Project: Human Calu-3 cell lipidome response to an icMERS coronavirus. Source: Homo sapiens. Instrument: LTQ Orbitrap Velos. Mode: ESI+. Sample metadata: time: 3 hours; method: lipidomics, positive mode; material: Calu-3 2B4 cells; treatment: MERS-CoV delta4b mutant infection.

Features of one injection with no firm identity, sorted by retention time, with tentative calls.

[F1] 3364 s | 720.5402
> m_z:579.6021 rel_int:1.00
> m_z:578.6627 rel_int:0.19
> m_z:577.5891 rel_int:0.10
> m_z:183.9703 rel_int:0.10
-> Tentative composition C39H77NO8P+. What was isolated is the M+2 isotope of that ion.

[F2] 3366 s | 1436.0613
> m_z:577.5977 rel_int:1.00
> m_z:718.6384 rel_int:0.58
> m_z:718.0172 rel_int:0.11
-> Tentative composition C78H153N2O16P2+. This ion alone may not settle the call. Much of the strong signal is not assigned to this ion.

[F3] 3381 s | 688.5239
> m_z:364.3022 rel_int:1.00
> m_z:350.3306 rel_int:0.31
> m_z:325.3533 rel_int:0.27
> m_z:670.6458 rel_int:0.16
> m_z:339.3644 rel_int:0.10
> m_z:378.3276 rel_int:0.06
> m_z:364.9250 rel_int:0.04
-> The ion is C38H75NO7P+. This scan alone may not settle the call.

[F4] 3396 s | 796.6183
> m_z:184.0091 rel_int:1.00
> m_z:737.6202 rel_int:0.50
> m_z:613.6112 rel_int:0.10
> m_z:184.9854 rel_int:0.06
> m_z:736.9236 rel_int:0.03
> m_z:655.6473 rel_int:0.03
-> Tentative composition C46H87NO7P+.

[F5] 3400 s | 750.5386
> m_z:392.3033 rel_int:1.00
> m_z:364.2697 rel_int:0.63
> m_z:359.2611 rel_int:0.28 label:C26H33N+•
> m_z:387.2916 rel_int:0.28 label:C28H37N+•
> m_z:732.5628 rel_int:0.20
> m_z:609.5757 rel_int:0.05
> m_z:183.9959 rel_int:0.04
> m_z:390.3043 rel_int:0.04
-> Tentative composition C43H77NO7P+. (p = 0.54)

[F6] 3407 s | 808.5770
> m_z:184.0731 rel_int:1.00
> m_z:625.5161 rel_int:0.98
> m_z:749.5080 rel_int:0.62 label:C41H75NaO8P+ loss of C3H9N
> m_z:146.9818 rel_int:0.54 label:C2H5NaO4P+
> m_z:808.5814 rel_int:0.39 label:C44H84NNaO8P+ precursor
> m_z:603.5344 rel_int:0.28
> m_z:626.5197 rel_int:0.05
> m_z:750.5157 rel_int:0.03
-> Tentative composition C44H84NNaO8P+. This scan alone may not settle the call. (p = 0.69)

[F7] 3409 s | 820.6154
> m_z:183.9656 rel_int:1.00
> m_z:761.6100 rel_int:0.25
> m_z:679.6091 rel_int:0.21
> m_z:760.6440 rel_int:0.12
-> Tentative composition C48H87NO7P+. This scan alone may not settle the call.

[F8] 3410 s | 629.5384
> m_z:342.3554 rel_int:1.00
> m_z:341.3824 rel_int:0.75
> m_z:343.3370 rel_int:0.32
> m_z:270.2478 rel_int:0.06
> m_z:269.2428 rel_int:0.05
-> Tentative composition C41H71O4+. What was isolated is the M+2 isotope of that ion.

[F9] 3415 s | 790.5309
> m_z:649.5160 rel_int:1.00 label:C41H70NaO4+ loss of C2H8NO4P
> m_z:164.0082 rel_int:0.42 label:C2H8NNaO4P+
> m_z:605.5498 rel_int:0.32
> m_z:184.0731 rel_int:0.31
> m_z:627.5338 rel_int:0.25
> m_z:120.9659 rel_int:0.22
> m_z:747.4928 rel_int:0.14 label:C41H73NaO8P+ loss of C2H5N
> m_z:341.3044 rel_int:0.12 label:C21H41O3+
> m_z:185.0767 rel_int:0.08
> m_z:186.0775 rel_int:0.06
> m_z:463.2217 rel_int:0.06 label:C23H37NaO6P+
> m_z:667.5262 rel_int:0.04
> m_z:650.5233 rel_int:0.04
> m_z:443.2528 rel_int:0.03
-> Tentative composition C43H78NNaO8P+. Likely class: Glycerophospholipids. This scan alone may not settle the call. (p = 0.79)

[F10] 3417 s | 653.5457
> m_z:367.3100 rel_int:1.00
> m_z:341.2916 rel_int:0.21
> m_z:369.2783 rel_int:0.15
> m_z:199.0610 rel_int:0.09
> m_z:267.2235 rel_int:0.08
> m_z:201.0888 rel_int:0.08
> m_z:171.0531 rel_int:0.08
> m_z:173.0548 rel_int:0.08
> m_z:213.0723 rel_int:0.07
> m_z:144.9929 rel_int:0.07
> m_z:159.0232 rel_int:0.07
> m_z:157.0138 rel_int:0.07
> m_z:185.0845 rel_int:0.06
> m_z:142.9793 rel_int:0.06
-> The ion is C43H73O4+. This scan alone may not settle the call. Much of the strong signal is not assigned to this ion.

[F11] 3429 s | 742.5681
> m_z:683.4976 rel_int:1.00 label:C37H73NaO7P+ loss of C3H9N
> m_z:537.5230 rel_int:0.35 label:C35H69O3+
> m_z:742.5712 rel_int:0.29 label:C40H82NNaO7P+ precursor
> m_z:146.9817 rel_int:0.18 label:C2H5NaO4P+
> m_z:559.5056 rel_int:0.11
> m_z:184.0731 rel_int:0.07
-> C40H82NNaO7P+; most likely C40H82NO7P as [M+Na]+. No structure assigned. Likely class: Glycerophospholipids. (p = 0.95)

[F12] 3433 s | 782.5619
> m_z:184.0732 rel_int:1.00
> m_z:627.5340 rel_int:0.42
> m_z:146.9818 rel_int:0.36 label:C2H5NaO4P+
> m_z:341.3046 rel_int:0.34 label:C21H41O3+
> m_z:599.5002 rel_int:0.27
> m_z:577.5184 rel_int:0.17
> m_z:723.4931 rel_int:0.09 label:C39H73NaO8P+ loss of C3H9N
> m_z:641.5495 rel_int:0.08
> m_z:203.1792 rel_int:0.06 label:C15H23+
> m_z:95.0852 rel_int:0.05 label:C7H11+
> m_z:119.0854 rel_int:0.04 label:C9H11+
> m_z:782.5700 rel_int:0.04 label:C42H82NNaO8P+ precursor
> m_z:133.1011 rel_int:0.03
> m_z:109.1010 rel_int:0.03
-> Tentative composition C42H82NNaO8P+. (p = 0.77)

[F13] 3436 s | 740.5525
> m_z:681.4815 rel_int:1.00 label:C37H71NaO7P+ loss of C3H9N
> m_z:146.9817 rel_int:0.48 label:C2H5NaO4P+
> m_z:740.5576 rel_int:0.28 label:C40H80NNaO7P+ precursor
> m_z:535.5078 rel_int:0.21
> m_z:279.2679 rel_int:0.15 label:C19H35O+
> m_z:599.5449 rel_int:0.14
> m_z:557.4897 rel_int:0.11
> m_z:363.2881 rel_int:0.11
> m_z:351.2888 rel_int:0.06 label:C22H39O3+
> m_z:337.2732 rel_int:0.04 label:C21H37O3+
> m_z:362.2770 rel_int:0.04
> m_z:164.0082 rel_int:0.03
-> C40H80NNaO7P+; most likely C40H80NO7P as [M+Na]+. No structure assigned. (p = 0.93)

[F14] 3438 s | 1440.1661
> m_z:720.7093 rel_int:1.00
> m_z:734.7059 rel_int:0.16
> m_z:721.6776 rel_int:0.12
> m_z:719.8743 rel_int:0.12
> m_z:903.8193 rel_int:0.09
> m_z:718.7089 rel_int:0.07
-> Tentative composition C80H165N2O14P2+. This ion alone may not settle the call. Much of the strong signal is not assigned to this ion.

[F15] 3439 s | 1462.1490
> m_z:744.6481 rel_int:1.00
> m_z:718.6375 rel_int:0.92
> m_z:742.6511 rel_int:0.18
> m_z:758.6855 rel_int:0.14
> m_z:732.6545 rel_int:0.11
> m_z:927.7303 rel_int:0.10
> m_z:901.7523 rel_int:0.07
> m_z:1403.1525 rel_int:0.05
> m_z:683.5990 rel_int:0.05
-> Tentative composition C80H164N2NaO14P2+. This ion alone may not settle the call. Much of the strong signal is not assigned to this ion.
